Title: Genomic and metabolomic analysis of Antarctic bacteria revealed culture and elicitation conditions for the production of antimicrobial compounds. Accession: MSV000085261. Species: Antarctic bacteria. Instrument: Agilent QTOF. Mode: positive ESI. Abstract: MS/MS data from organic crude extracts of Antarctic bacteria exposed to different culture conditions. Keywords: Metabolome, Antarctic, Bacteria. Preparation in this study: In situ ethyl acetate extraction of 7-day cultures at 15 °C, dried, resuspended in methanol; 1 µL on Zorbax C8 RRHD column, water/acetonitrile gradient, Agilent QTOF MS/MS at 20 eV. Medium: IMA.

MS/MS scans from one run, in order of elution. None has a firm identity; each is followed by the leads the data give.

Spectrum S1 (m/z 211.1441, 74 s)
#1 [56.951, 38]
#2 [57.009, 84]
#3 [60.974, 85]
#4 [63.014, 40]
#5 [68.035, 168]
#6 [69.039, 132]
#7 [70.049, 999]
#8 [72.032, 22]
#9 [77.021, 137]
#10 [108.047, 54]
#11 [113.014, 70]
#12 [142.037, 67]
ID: Best ion formula, uncertain: C11H19N2O2+. This scan alone may not settle the call. Much of the strong signal is not assigned to this ion.

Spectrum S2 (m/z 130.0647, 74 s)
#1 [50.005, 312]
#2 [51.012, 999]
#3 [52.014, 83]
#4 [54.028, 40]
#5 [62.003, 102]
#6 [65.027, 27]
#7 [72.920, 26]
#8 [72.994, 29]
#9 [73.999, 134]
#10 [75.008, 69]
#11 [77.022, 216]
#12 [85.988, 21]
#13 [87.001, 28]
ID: Best ion formula, uncertain: C9H8N+. Much of the strong signal is not assigned to this ion.

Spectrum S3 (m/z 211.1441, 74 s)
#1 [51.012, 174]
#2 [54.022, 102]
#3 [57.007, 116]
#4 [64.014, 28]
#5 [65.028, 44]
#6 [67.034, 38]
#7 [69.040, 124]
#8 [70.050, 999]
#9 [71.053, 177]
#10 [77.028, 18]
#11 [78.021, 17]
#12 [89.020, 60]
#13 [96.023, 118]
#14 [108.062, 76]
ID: Best ion formula, uncertain: C11H19N2O2+. This scan alone may not settle the call. Much of the strong signal is not assigned to this ion.

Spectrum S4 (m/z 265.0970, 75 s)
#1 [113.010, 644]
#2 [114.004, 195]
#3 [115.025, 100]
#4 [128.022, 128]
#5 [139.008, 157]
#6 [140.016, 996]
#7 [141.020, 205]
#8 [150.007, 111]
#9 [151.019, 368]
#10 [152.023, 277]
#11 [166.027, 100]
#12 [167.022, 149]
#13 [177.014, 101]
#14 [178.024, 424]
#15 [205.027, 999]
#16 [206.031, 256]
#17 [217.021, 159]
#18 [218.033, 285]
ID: Composition C16H13N2O2+; not identified further. This scan alone may not settle the call. Much of the strong signal is not assigned to this ion.

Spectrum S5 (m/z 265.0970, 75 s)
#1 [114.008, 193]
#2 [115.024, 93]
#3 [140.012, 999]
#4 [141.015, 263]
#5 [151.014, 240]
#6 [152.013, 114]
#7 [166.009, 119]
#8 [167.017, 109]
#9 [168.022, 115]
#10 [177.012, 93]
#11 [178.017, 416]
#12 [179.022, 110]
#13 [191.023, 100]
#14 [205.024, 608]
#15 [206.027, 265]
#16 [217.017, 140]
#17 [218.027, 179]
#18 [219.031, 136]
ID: Composition C16H13N2O2+; not identified further. This scan alone may not settle the call. Much of the strong signal is not assigned to this ion.

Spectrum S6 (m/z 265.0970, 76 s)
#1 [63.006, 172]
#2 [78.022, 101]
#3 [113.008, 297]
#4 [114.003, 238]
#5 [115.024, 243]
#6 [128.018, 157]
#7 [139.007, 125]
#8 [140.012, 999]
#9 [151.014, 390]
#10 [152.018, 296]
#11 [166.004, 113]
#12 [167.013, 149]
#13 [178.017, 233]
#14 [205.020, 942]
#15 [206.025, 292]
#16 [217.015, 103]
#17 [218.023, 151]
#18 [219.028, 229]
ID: Best ion formula, uncertain: C16H13N2O2+. This scan alone may not settle the call. Much of the strong signal is not assigned to this ion.

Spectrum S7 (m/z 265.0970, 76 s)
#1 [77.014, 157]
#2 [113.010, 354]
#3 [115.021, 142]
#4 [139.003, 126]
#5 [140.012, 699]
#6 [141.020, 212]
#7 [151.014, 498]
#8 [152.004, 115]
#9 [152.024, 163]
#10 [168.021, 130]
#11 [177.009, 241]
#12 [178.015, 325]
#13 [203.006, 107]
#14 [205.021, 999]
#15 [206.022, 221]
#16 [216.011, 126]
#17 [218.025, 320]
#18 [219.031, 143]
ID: Best ion formula, uncertain: C16H13N2O2+. This scan alone may not settle the call. Much of the strong signal is not assigned to this ion.

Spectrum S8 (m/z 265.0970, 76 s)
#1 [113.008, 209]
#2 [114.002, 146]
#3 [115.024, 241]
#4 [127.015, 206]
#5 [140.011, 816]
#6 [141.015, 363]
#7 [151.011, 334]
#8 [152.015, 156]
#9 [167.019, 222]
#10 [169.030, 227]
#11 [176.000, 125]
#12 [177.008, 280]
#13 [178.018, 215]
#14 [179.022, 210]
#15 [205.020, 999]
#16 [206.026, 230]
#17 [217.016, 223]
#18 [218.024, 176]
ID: Best ion formula, uncertain: C16H13N2O2+. This scan alone may not settle the call. Much of the strong signal is not assigned to this ion.

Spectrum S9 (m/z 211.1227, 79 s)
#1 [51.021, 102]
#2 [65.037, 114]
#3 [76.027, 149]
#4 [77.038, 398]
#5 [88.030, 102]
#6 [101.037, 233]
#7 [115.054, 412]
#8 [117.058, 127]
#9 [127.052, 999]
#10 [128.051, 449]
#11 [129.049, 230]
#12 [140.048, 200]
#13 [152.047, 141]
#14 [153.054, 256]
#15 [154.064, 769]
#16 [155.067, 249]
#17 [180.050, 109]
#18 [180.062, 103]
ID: Best ion formula, uncertain: C14H15N2+. This scan alone may not settle the call. Much of the strong signal is not assigned to this ion.

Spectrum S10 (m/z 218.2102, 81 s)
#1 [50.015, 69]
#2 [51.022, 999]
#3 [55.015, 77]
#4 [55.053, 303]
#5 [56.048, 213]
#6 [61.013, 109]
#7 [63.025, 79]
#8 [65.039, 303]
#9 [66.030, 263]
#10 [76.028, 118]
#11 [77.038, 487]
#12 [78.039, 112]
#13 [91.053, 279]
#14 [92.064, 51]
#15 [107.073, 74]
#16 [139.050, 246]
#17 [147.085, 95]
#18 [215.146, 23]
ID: Best ion formula, uncertain: C12H28NO2+. This scan alone may not settle the call. (p = 0.72).
Fragment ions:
51.022 C4H3+ loss of C8H25NO2
55.053 C4H7+ loss of C8H21NO2
56.048 C3H6N+ loss of C9H22O2
65.039 C5H5+ loss of C7H23NO2

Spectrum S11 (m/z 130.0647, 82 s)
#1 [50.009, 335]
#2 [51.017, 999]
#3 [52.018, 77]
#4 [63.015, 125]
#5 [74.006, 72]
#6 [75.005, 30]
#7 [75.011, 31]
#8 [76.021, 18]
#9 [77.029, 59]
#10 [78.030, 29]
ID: Best ion formula, uncertain: C9H8N+. Much of the strong signal is not assigned to this ion.

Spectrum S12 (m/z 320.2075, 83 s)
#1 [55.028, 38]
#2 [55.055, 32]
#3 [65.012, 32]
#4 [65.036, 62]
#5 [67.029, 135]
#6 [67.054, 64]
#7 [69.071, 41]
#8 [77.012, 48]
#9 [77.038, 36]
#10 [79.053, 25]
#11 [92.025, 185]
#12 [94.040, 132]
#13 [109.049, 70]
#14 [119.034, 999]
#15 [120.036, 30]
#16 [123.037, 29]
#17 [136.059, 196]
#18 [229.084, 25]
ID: Candidate ion formulas, none certain: C15H30NO6+, score 0.14. By mass alone: 67.029 C3H3N2+.

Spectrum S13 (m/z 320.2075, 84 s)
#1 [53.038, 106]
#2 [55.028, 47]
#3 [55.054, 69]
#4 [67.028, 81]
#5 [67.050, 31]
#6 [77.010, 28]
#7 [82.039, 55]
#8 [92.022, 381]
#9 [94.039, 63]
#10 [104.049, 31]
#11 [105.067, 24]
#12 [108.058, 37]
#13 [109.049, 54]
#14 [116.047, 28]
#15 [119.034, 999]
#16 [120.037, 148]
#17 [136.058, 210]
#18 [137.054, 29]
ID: By mass alone: 67.028 C3H3N2+, 55.054 C4H7+.

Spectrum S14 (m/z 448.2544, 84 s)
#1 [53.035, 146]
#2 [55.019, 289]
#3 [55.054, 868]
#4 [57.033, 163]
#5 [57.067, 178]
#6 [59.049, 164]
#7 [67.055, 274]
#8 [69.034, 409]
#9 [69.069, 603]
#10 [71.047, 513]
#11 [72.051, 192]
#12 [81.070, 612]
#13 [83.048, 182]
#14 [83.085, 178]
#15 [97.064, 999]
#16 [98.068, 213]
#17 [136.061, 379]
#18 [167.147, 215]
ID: Candidate ion formulas, none certain: C21H38NO9+, score 0.33. By mass alone: 83.085 C6H11+, 81.070 C6H9+, 69.069 C5H9+, 67.055 C5H7+, 59.049 C3H7O+, 57.033 C3H5O+, 55.054 C4H7+, 55.019 C3H3O+.

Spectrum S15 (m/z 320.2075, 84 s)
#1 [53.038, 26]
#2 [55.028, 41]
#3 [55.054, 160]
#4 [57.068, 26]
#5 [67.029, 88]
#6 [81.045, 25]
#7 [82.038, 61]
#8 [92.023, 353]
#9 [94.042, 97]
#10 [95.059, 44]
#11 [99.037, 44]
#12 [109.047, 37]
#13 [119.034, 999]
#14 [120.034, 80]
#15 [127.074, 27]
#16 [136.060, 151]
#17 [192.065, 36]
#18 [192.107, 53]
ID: By mass alone: 82.038 C3H4N3+, 67.029 C3H3N2+, 55.054 C4H7+.

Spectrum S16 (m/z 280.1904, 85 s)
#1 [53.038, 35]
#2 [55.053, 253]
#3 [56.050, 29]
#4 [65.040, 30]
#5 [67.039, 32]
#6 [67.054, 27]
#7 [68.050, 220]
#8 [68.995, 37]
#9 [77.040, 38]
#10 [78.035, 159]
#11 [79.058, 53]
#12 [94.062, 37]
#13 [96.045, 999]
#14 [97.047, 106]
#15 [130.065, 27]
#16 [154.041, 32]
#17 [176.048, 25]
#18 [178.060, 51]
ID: C16H26NO3+; most likely C16H25NO3 as [M+H]+. No structure assigned. (p = 0.73).
Fragment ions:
55.053 C4H7+
68.050 C4H6N+
78.035 C5H4N+
96.045 C5H6NO+ loss of C11H20O2

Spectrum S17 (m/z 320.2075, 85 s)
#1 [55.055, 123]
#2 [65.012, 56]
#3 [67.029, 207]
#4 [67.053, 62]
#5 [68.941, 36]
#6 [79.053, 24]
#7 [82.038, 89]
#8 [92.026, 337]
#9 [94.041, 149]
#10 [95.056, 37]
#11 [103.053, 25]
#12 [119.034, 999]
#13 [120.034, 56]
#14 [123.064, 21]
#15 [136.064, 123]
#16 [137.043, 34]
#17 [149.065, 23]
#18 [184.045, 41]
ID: By mass alone: 82.038 C3H4N3+, 67.029 C3H3N2+, 55.055 C4H7+.

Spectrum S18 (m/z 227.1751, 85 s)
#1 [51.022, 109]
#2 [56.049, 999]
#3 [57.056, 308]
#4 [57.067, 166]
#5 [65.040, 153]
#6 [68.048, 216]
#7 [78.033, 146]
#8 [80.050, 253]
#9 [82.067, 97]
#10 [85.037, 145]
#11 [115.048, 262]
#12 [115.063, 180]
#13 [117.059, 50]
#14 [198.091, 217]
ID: C12H23N2O2+; most likely C12H22N2O2 as [M+H]+. No structure assigned. This scan alone may not settle the call. (p = 0.71).
Fragment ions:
51.022 C4H3+ loss of C8H20N2O2
56.049 C3H6N+ loss of C9H17NO2
68.048 C4H6N+ loss of C8H17NO2
78.033 C5H4N+ loss of C7H19NO2
80.050 C5H6N+ loss of C7H17NO2
Candidates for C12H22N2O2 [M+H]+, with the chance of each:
1-N,2-N-bis(prop-2-enoxy)cyclohexane-1,2-diamine, C=CCONC1CCCCC1NOCC=C, p=31%
1-(2-aminoethylamino)-2-cyclooct-2-yn-1-yloxyethanol, NCCNC(O)COC1C#CCCCCC1, p=3%
none of these, p=66%

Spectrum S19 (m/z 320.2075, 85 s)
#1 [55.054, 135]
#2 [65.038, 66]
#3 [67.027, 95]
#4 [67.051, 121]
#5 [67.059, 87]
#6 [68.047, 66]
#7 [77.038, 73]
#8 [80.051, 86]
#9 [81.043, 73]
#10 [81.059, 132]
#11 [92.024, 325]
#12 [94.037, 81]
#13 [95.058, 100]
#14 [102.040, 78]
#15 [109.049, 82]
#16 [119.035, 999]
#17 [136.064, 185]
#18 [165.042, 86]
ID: By mass alone: 67.027 C3H3N2+, 55.054 C4H7+.

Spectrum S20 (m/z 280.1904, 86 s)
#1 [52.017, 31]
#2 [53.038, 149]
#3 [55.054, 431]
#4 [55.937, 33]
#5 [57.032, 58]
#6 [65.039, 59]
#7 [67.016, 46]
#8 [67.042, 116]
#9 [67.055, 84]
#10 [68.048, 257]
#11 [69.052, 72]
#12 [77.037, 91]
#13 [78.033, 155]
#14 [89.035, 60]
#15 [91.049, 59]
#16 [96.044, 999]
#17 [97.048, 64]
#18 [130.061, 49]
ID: C16H26NO3+; most likely C16H25NO3 as [M+H]+. No structure assigned. (p = 0.74).
Fragment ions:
53.038 C4H5+
55.054 C4H7+
57.032 C3H5O+
65.039 C5H5+
67.016 C4H3O+
67.055 C5H7+
68.048 C4H6N+
77.037 C6H5+
78.033 C5H4N+
96.044 C5H6NO+ loss of C11H20O2

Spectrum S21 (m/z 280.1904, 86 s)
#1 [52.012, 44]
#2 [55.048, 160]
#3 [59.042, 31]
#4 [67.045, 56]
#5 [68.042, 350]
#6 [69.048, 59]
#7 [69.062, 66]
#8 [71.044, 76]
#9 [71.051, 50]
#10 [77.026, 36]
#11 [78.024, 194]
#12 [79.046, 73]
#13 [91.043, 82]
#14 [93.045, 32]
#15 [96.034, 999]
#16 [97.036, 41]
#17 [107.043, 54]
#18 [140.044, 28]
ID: Composition C16H26NO3+; not identified further. This scan alone may not settle the call. Much of the strong signal is not assigned to this ion.

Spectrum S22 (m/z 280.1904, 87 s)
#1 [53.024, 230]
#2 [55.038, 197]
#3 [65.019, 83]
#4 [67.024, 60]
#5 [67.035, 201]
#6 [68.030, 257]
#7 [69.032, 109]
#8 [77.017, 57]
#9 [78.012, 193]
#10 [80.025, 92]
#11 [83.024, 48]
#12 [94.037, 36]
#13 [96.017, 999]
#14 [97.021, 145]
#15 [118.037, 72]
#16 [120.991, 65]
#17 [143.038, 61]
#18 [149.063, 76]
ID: Composition C16H26NO3+; not identified further. This scan alone may not settle the call. Much of the strong signal is not assigned to this ion.

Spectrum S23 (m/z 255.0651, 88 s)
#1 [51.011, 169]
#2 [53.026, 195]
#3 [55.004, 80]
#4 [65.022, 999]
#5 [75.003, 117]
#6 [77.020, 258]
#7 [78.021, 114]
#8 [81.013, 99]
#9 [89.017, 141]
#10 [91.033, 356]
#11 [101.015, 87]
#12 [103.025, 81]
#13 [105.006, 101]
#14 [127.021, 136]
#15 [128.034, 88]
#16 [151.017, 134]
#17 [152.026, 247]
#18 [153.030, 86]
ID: Best ion formula, uncertain: C15H11O4+. This scan alone may not settle the call. Much of the strong signal is not assigned to this ion.

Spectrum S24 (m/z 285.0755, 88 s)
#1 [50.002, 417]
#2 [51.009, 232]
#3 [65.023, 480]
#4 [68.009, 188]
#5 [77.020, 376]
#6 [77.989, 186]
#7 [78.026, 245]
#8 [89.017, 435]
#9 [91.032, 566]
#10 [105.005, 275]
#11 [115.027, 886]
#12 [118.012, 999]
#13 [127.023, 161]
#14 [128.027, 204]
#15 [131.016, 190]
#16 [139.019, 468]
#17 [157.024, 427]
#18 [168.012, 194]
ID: Composition C16H13O5+; not identified further. This scan alone may not settle the call. Much of the strong signal is not assigned to this ion.

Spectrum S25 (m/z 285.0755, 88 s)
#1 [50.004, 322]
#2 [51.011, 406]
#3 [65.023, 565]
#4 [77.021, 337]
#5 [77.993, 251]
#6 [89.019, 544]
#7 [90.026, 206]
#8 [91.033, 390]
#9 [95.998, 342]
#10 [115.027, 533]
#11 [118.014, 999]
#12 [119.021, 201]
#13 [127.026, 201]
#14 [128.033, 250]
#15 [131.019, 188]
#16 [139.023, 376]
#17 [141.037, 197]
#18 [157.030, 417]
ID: Composition C16H13O5+; not identified further. This scan alone may not settle the call. Much of the strong signal is not assigned to this ion.
